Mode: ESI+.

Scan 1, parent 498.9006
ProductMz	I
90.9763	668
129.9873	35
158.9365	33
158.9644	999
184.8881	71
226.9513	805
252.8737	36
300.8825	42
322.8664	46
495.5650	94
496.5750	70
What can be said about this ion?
Likely salt cluster ion: C7H3O10F6Na6+. Confidence 0.96. Elutes at 616 s.

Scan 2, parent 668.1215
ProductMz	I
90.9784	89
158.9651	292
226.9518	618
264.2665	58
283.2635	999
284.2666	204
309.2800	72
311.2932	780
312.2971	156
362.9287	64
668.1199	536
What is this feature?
Reads as inorganic or metal-containing ion. A better scan would help confirm this. Confidence 0.64. Elutes at 611 s.

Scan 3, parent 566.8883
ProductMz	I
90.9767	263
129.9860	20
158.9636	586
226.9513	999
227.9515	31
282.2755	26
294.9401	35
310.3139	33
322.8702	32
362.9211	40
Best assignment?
Reads as inorganic or metal-containing ion. Confidence 0.80. Elutes at 607 s.

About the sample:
Species: Mus musculus
Acquired on: impact
Preparation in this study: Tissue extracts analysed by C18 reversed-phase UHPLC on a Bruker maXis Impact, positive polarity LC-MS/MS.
Treatment: Candida colonization
Method: C18 RP-UHPLC positive maXis Impact
Material: uterus
Tags: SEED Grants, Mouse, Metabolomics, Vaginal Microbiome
